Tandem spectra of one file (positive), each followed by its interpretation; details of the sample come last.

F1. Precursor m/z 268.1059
119.0356	52 "C5H3N4+"
136.0352	13
136.0634	100 "C7H8N2O+•"
Result: Tentatively Adenosine, Nc1ncnc2c1ncn2C1OC(CO)C(O)C1O or a related isomer (C10H13N5O4, [M+H]+). Retention 0.4 min.
Chance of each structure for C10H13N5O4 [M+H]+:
- Adenosine, Nc1ncnc2c1ncn2C1OC(CO)C(O)C1O, p=0.46
- none of these, p=0.54

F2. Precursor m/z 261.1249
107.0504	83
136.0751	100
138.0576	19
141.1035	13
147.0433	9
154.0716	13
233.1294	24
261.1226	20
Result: Ion formula C14H17N2O3+; adduct and structure open. A better scan would help confirm this. Retention 1.5 min.

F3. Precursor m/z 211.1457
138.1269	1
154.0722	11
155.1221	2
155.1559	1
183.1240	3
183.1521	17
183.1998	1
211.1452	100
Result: Ion formula C11H19N2O2+; adduct and structure open. Retention 1.8 min.

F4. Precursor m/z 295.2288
109.1004	17 "C8H13+"
119.0843	13 "C9H11+"
135.1169	23 "C10H15+"
135.1382	4
151.1135	36
161.1344	26
163.1491	12
165.1250	12
175.1466	11 "C13H19+"
235.1661	11
277.2162	100 "C18H29O2+ (loss of H2O)"
278.2179	7
295.2275	18 "C18H31O3+ precursor"
Result: C18H31O3+; most likely C18H30O3 as [M+H]+. No structure assigned. Retention 4.4 min.

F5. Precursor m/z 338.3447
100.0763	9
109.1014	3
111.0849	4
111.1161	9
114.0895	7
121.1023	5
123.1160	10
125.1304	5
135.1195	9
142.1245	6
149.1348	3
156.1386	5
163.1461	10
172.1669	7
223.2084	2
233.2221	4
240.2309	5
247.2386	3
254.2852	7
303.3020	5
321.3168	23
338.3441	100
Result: Mass differences fit NH3 to 321.3168. Low-mass fragments fit 111.1161 C8H15+, 109.1014 C8H13+, 100.0763 C5H10NO+. No formula scored well. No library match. Retention 6.1 min.

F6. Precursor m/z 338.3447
100.0751	100 "C5H10NO+"
107.0858	37 "C8H11+"
109.1005	39 "C8H13+"
109.1198	10
111.1164	93 "C8H15+"
114.0884	20
123.1163	66 "C9H15+"
126.1290	39
128.1030	33
139.1186	16
142.1187	11
149.1310	17 "C11H17+"
156.1369	31 "C9H18NO+"
177.1662	29
184.1715	12
191.1741	21
195.1729	17 "C13H23O+"
296.2920	14 "C19H38NO+ (loss of C3H6)"
303.3089	47
320.3255	10
321.3147	26 "C22H41O+ (loss of NH3)"
338.3436	17 "C22H44NO+ precursor"
Result: Tentative composition C22H44NO+. Retention 6.1 min.

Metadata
Instrument: 6520 Quadrupole Time-of-Flight LC/MS
Run details: medium: A1 medium; extract: ethyl acetate; run type: medium control
Study: Salinispora chemotyping project
